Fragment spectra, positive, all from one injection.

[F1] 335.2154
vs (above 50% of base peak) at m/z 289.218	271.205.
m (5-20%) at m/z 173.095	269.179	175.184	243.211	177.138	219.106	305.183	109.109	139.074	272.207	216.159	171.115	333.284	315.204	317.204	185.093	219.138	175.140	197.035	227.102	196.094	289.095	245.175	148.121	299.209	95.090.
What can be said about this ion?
Tentative composition C15H31N2O6+. This spectrum alone may not be enough to confirm it. Some main peaks are unassigned, so the spectrum may be mixed. tR 4.7 min.

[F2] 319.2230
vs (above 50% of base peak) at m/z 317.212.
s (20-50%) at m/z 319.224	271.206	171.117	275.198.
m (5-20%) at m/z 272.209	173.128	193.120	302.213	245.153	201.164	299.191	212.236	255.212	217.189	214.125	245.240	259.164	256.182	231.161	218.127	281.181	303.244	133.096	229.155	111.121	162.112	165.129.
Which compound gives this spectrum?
Ion formula C20H31O3+; adduct and structure open. A better scan would help confirm this. tR 4.9 min.

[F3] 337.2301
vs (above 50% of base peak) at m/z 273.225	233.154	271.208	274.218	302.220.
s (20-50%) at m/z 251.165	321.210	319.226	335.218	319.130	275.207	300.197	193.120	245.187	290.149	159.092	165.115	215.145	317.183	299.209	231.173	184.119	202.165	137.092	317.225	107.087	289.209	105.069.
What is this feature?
Tentative composition C20H31O4+. What was isolated is the M+2 isotope of that ion. tR 5.0 min.

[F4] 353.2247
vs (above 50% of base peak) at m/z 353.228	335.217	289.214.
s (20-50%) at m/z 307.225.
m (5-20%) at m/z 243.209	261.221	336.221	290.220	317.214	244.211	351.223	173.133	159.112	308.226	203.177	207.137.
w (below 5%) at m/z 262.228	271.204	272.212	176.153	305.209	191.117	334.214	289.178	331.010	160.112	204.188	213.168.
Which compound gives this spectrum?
Candidate ion formulas, none certain: C15H33N2O7+ (70% of fragment height). tR 4.5 min.

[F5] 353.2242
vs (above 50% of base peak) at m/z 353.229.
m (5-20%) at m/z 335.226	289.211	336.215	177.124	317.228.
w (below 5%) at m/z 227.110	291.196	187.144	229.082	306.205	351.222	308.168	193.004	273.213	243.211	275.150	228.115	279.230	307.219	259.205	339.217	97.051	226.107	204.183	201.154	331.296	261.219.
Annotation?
Precursor loses C2H7N to 308.168, CH2O2 to 307.219, CH2O2 + H2O to 289.211. tR 4.6 min.

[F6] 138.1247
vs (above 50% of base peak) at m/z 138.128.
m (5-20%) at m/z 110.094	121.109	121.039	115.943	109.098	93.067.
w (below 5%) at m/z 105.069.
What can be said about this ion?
Precursor loses C2H4 to 110.094, C2H7N to 93.067. tR 4.7 min.

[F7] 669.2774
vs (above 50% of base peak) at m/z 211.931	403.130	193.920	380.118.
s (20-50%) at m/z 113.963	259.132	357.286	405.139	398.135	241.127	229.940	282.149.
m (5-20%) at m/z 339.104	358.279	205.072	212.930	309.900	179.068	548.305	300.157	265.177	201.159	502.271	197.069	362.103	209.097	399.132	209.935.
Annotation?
Unknown. tR 5.0 min.

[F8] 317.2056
vs (above 50% of base peak) at m/z 317.210 [precursor]	271.204 [C14H27N2O3+].
s (20-50%) at m/z 215.139 [C10H19N2O3+]	301.212.
m (5-20%) at m/z 135.112 [C5H15N2O2+]	229.156 [C11H21N2O3+]	227.174 [C12H23N2O2+]	253.195	211.210	257.168	123.078 [C3H11N2O3+]	175.111 [C12H15O+]	243.204 [C13H27N2O2+]	162.100	121.097 [C4H13N2O2+]	167.104	199.148	81.067	299.161	180.109	254.186	219.134 [C9H19N2O4+]	275.140	186.095	234.132 [C10H20NO5+]	145.096 [C6H13N2O2+]	189.167	282.188.
Annotation?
Tentative composition C15H29N2O5+. This spectrum alone may not be enough to confirm it. tR 5.0 min.
Candidates for C15H28N2O5 [M+H]+, with the chance of each: 9-[[(5S)-5-amino-5-carboxypentyl]amino]-9-oxononanoic acid, NC(CCCCNC(=O)CCCCCCCC(=O)O)C(=O)O 0.15 | 9-[[(1S)-5-amino-1-carboxypentyl]amino]-9-oxononanoic acid, NCCCCC(NC(=O)CCCCCCCC(=O)O)C(=O)O (in silico) 0.04 | not listed 0.81

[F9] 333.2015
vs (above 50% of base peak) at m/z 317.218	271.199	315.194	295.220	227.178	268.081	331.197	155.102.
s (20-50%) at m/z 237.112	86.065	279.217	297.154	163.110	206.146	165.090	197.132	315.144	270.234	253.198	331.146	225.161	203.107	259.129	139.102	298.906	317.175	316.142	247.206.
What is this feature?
Tentative composition C20H29O4+. A better scan would help confirm this. Some main peaks are unassigned, so the spectrum may be mixed. tR 4.8 min.

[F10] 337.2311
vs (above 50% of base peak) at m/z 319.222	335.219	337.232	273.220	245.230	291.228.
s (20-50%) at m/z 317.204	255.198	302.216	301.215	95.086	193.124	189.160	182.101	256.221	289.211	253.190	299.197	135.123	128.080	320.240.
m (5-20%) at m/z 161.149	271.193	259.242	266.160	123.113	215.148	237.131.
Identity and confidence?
Tentative composition C20H31O4+. What was isolated is the M+2 isotope of that ion. tR 4.8 min.

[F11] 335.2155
vs (above 50% of base peak) at m/z 335.219 [precursor]	243.209 [C13H27N2O2+]	271.202 [C14H27N2O3+].
s (20-50%) at m/z 289.214 [C14H29N2O4+]	317.212	173.132 [C13H17+]	253.202.
m (5-20%) at m/z 290.218	307.226 [C14H31N2O5+]	272.214	229.159	287.200	201.156	288.199	214.127	281.195 [C13H29O6+]	307.181	107.084 [C8H11+]	199.151	133.096 [C5H13N2O2+]	177.129 [C12H17O+]	201.173	149.023 [C8H5O3+]	193.030	131.071 [C6H11O3+]	234.151 [C14H20NO2+]	261.227	174.135.
Which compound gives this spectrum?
Tentative composition C15H31N2O6+. This spectrum alone may not be enough to confirm it. tR 4.5 min.
Candidates for C15H30N2O6 [M+H]+, with the chance of each: CC(C)(CO)C(O)C(=O)NCCCNC(=O)C(O)C(C)(C)CO 0.41 | CC(C)(CO)CC(=O)NCC(O)CNC(=O)C(O)C(C)(C)CO 0.04 | not listed 0.55

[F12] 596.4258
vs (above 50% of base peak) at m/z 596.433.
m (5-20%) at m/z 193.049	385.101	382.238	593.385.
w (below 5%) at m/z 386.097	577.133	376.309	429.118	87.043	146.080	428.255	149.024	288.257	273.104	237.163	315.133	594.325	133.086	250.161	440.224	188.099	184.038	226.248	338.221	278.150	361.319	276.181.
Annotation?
Low-mass fragments fit 146.080 C6H12NO3+, 87.043 C4H7O2+. tR 4.9 min.

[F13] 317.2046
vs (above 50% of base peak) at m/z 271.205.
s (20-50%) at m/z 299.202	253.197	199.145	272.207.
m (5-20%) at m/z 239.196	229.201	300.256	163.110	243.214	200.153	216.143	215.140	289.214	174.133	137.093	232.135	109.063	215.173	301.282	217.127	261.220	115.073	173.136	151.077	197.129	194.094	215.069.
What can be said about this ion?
Tentative composition C18H30NaO3+. This spectrum alone may not be enough to confirm it. tR 4.9 min.

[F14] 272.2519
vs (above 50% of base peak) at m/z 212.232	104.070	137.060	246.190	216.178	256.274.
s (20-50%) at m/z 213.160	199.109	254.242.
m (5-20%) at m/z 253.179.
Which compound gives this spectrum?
Precursor loses H2O to 254.242, C2H4O2 to 212.232. tR 5.0 min.

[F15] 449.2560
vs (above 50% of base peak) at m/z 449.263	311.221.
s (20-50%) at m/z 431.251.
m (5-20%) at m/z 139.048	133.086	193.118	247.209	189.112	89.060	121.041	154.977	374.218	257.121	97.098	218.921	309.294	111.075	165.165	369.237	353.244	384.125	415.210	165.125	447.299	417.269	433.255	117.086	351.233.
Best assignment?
Low-mass fragments fit 165.165 C12H21+, 89.060 C4H9O2+. Often a marker: 89.060 (polyethylene glycol unit); isomers are possible. tR 4.9 min.

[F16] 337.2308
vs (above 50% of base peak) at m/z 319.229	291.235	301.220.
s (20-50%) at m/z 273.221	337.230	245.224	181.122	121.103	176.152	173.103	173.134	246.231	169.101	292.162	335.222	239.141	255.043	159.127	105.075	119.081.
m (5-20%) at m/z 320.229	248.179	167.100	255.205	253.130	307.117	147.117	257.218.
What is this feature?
Tentative composition C20H31O4+. What was isolated is the M+2 isotope of that ion. tR 4.8 min.

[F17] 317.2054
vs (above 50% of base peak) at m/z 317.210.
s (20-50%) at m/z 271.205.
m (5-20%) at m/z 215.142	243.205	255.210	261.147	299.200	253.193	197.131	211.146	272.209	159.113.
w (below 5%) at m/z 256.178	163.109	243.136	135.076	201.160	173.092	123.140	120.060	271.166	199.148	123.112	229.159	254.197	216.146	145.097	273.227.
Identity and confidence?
Precursor loses C2H6O to 271.166, C2H2O3 to 243.205. tR 4.8 min.

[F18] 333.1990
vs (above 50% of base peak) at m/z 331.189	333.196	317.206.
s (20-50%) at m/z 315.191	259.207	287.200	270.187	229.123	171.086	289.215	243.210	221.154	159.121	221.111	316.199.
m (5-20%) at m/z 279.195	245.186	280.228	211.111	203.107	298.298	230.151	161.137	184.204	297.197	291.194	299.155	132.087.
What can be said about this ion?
Tentative composition C20H27O4+. What was isolated is the M+2 isotope of that ion. tR 4.6 min.

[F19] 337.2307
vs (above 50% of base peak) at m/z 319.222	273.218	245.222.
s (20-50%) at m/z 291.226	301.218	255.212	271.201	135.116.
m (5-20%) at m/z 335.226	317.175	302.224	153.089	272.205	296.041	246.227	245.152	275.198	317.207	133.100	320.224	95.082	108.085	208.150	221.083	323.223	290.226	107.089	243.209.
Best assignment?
Tentative composition C20H31O4+. What was isolated is the M+2 isotope of that ion. tR 4.8 min.

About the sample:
Sample origin: Homo sapiens
Instrument: maXis
Preparation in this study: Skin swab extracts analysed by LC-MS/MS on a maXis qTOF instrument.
Sample metadata: material: skin swab extract
Data set: skin swabs
Tags: skin swabs, lesions
